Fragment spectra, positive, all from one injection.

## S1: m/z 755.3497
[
69.0338	12 [C4H5O+]
85.0648	4 [C5H9O+]
93.0701	6 [C7H9+]
95.0495	5 [C6H7O+]
95.0857	4 [C7H11+]
99.0444	5 [C5H7O2+]
107.0859	18 [C8H11+]
109.0649	5 [C7H9O+]
119.0855	100 [C9H11+]
120.0892	14
121.1014	6 [C9H13+]
125.0964	5 [C8H13O+]
127.0756	4 [C7H11O2+]
131.0854	5 [C10H11+]
135.0806	38 [C9H11O+]
149.0965	5 [C10H13O+]
175.1116	4 [C12H15O+]
183.1023	4 [C10H15O3+]
389.1702	34
415.2117	6
437.1948	15 [C19H34O9P+]
438.1966	12
]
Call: C32H62NaO14P2+; most likely C16H31O7P as [2M+Na]+. No structure assigned. This ion alone may not settle the call. Confidence 0.84. Observed at 231 s.

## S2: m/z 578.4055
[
59.0496	7 [C3H7O+]
81.0700	15 [C6H9+]
85.0285	13 [C4H5O2+]
95.0127	10 [C5H3O2+]
95.0855	12 [C7H11+]
107.0856	6 [C8H11+]
109.1012	10 [C8H13+]
113.0233	6 [C5H5O3+]
121.1012	8 [C9H13+]
131.0337	5 [C5H7O4+]
135.1168	12 [C10H15+]
141.0182	100 [C6H5O4+]
147.1168	8 [C11H15+]
149.1325	9 [C11H17+]
159.0288	10 [C6H7O5+]
161.1325	15 [C12H17+]
175.1481	7 [C13H19+]
189.1638	6 [C14H21+]
203.1797	6 [C15H23+]
215.1796	6 [C16H23+]
257.2259	5 [C19H29+]
385.3466	32 [C27H45O+]
]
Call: C33H56NO7+; most likely C33H52O7 as [M+NH4]+. No structure assigned. Confidence 0.77. Observed at 222 s.
Ranked candidates for C33H52O7 [M+NH4]+: Vitamin D3 glucosiduronate, C=C1CCC(OC2OC(C(=O)O)C(O)C(O)C2O)CC1=CC=C1CCCC2(C)C1CCC2C(C)CCCC(C)C: 0.32; CC(CCCC(C)C1CCC2C3=CC=C4CCCCC4(C)C3CCC21C)COC1OC(C(=O)O)C(O)C(O)C1O (in silico): 0.03; other: 0.65

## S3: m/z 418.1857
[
81.0699	1
89.0596	1
95.0855	1
105.0334	28 [C7H5O+]
113.0231	2
163.0390	93 [C9H7O3+]
163.0753	100 [C10H11O2+]
164.0422	4
164.0787	4
197.0086	1
221.0809	21 [C12H13O4+]
401.2222	1
418.1917	1
]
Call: Ion formula probably C22H28NO7+. This ion alone may not settle the call. Confidence 0.83. Observed at 259 s.

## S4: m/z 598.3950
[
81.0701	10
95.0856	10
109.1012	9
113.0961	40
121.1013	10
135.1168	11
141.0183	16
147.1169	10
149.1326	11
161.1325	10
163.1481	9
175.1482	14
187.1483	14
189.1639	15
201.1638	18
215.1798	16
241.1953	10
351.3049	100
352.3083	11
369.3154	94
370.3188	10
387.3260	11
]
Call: Small ions: 163.1481 C12H19+, 161.1325 C12H17+, 149.1326 C11H17+, 147.1169 C11H15+, 135.1168 C10H15+, 121.1013 C9H13+, 109.1012 C8H13+, 95.0856 C7H11+, 81.0701 C6H9+. Observed at 238 s.

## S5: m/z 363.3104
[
57.0703	24 [C4H9+]
67.0546	34 [C5H7+]
69.0702	33 [C5H9+]
71.0858	16 [C5H11+]
75.0442	13 [C3H7O2+]
81.0700	71 [C6H9+]
83.0857	53 [C6H11+]
91.0542	13 [C7H7+]
93.0699	24 [C7H9+]
95.0855	100 [C7H11+]
97.1012	35 [C7H13+]
99.0803	15 [C6H11O+]
105.0699	15 [C8H9+]
107.0856	18 [C8H11+]
109.1012	63 [C8H13+]
119.0855	19 [C9H11+]
121.1012	17 [C9H13+]
123.1168	39 [C9H15+]
133.1012	16 [C10H13+]
151.1117	14 [C10H15O+]
239.2381	13
345.2419	21
]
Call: C20H43O5+; most likely C20H42O5 as [M+H]+. No structure assigned. Confidence 0.88. Observed at 234 s.

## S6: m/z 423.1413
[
69.0701	3 [C5H9+]
71.0857	3 [C5H11+]
81.0700	6 [C6H9+]
85.0285	3 [C4H5O2+]
93.0700	4 [C7H9+]
95.0854	5 [C7H11+]
105.0699	1 [C8H9+]
107.0855	5 [C8H11+]
109.0649	2 [C7H9O+]
109.1010	4 [C8H13+]
111.0804	1 [C7H11O+]
119.0854	4 [C9H11+]
121.1009	3 [C9H13+]
125.0963	3 [C8H13O+]
133.1010	2 [C10H13+]
159.1171	2 [C12H15+]
203.0314	16 [C9H8NaO4+]
243.0991	4 [C13H16NaO3+]
301.1040	14 [C15H18NaO5+]
376.2838	4
377.2863	2
423.1414	100 [C22H24NaO7+ (precursor)]
]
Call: Ion formula probably C22H24NaO7+. Confidence 0.85. Observed at 260 s.

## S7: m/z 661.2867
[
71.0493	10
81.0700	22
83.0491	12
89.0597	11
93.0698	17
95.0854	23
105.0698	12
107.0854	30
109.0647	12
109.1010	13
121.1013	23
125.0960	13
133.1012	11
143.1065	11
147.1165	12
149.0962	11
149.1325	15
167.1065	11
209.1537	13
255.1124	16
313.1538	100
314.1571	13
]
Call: Small ions: 149.1325 C11H17+, 149.0962 C10H13O+, 147.1165 C11H15+, 133.1012 C10H13+, 121.1013 C9H13+, 109.1010 C8H13+, 107.0854 C8H11+, 105.0698 C8H9+, 95.0854 C7H11+, 93.0698 C7H9+, 89.0597 C4H9O2+, 81.0700 C6H9+, 71.0493 C4H7O+. Observed at 250 s.

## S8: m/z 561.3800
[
81.0700	31 [C6H9+]
85.0285	23 [C4H5O2+]
95.0855	32 [C7H11+]
107.0855	18 [C8H11+]
109.1012	21 [C8H13+]
113.0233	12 [C5H5O3+]
119.0855	12 [C9H11+]
121.1012	18 [C9H13+]
133.1012	12 [C10H13+]
135.1169	22 [C10H15+]
141.0182	100 [C6H5O4+]
147.1169	19 [C11H15+]
149.1325	16 [C11H17+]
161.1326	26 [C12H17+]
175.1483	15 [C13H19+]
189.1639	11 [C14H21+]
201.1638	15 [C15H21+]
203.1795	17 [C15H23+]
215.1797	19 [C16H23+]
257.2263	17 [C19H29+]
385.3467	67 [C27H45O+]
561.3721	14 [C33H53O7+ (precursor)]
]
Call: Ion formula probably C33H53O7+. Confidence 0.65. Observed at 222 s.

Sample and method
Source given for the study: environmental samples
MS platform: Q Exactive
Preparation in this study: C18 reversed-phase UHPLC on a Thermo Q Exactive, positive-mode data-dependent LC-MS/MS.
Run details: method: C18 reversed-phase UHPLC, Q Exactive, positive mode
Title: EMP 500 Metabolomics
MassIVE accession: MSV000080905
